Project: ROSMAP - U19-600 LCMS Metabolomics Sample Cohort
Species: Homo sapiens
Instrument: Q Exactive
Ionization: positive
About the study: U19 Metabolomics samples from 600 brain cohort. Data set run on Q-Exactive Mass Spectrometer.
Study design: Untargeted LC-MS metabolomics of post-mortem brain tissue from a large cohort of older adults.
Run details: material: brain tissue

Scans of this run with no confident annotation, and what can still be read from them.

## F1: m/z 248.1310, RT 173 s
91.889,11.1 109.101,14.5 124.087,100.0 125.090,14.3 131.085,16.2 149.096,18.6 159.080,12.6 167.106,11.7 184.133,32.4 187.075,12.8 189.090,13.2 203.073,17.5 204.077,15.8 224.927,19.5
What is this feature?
Mass differences fit C2H7N to 203.073. By mass alone: 109.101 C8H13+.

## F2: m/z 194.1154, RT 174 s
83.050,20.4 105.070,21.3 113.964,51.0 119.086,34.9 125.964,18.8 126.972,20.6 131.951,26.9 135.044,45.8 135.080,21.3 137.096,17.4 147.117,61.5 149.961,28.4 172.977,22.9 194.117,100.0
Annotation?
Reads as inorganic or metal-containing ion. This scan alone may not settle the call.

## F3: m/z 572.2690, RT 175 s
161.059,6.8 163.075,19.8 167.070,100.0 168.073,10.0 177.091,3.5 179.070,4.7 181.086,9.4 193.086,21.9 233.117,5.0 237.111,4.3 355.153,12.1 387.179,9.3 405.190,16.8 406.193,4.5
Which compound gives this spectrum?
[M+NH4]+ of C27H38O12; a weak lead is Ssioriside, COc1cc(CC(CO)C(COC2OCC(O)C(O)C2O)Cc2cc(OC)c(O)c(OC)c2)cc(OC)c1O or something close to it. Likely class: Lignan glycosides.
Structure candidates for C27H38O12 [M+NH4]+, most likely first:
- Ssioriside, COc1cc(CC(CO)C(COC2OCC(O)C(O)C2O)Cc2cc(OC)c(O)c(OC)c2)cc(OC)c1O 0.69
- none of these 0.31
Peak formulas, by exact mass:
- 161.059 = C10H9O2+
- 163.075 = C10H11O2+
- 167.070 = C9H11O3+
- 179.070 = C10H11O3+
- 181.086 = C10H13O3+
- 193.086 = C11H13O3+
- 233.117 = C14H17O3+
- 237.111 = C13H17O4+
- 405.190 = C22H29O7+

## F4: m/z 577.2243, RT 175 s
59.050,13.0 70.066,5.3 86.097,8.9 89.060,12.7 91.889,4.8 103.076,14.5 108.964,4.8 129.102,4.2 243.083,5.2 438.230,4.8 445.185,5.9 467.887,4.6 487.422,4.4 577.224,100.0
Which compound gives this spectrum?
By mass alone: 129.102 C6H13N2O+, 103.076 C5H11O2+, 89.060 C4H9O2+, 86.097 C5H12N+. Commonly read as 89.060 (polyethylene glycol unit), 86.097 (leucine or isoleucine immonium), though other structures fit.

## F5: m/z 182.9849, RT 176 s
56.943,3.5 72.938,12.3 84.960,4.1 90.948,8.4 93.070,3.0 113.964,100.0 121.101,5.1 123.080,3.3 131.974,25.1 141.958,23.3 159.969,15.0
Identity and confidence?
Reads as inorganic or metal-containing ion.

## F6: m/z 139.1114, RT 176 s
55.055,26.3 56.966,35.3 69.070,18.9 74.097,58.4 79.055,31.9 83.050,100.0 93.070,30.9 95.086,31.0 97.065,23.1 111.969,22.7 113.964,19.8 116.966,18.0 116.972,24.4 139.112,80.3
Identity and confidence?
Ion C9H15O+, likely [M+H]+ of C9H14O; structure open.
Structure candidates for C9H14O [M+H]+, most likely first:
- Trans,cis-2,6-Nonadienal, CCC=CCCC=CC=O 0.09
- 2-pentylfuran, CCCCCc1ccco1 0.04
- none of these 0.87
Peak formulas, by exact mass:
- 55.055 = C4H7+ (C5H8O lost)
- 69.070 = C5H9+ (C4H6O lost)
- 79.055 = C6H7+ (C3H8O lost)
- 83.050 = C5H7O+ (C4H8 lost)
- 93.070 = C7H9+ (C2H6O lost)
- 95.086 = C7H11+ (C2H4O lost)
- 97.065 = C6H9O+ (C3H6 lost)
- 139.112 = C9H15O+ precursor

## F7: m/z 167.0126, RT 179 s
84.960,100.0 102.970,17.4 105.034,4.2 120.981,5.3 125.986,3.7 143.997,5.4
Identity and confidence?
Reads as inorganic or metal-containing ion.

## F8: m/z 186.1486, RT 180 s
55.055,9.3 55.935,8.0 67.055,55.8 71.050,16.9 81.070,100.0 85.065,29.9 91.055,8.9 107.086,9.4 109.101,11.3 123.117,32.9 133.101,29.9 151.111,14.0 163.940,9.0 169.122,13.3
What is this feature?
Ion C10H20NO2+, likely [M+NH4]+ of C10H16O2; structure open.
Peak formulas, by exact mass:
- 55.055 = C4H7+
- 67.055 = C5H7+
- 71.050 = C4H7O+
- 81.070 = C6H9+
- 85.065 = C5H9O+
- 91.055 = C7H7+ (C3H13NO2 lost)
- 107.086 = C8H11+ (C2H9NO2 lost)
- 109.101 = C8H13+ (C2H7NO2 lost)
- 123.117 = C9H15+ (CH5NO2 lost)
- 133.101 = C10H13+ (2 H2O + NH3 lost)
- 151.111 = C10H15O+ (H2O + NH3 lost)
- 169.122 = C10H17O2+ (NH3 lost)
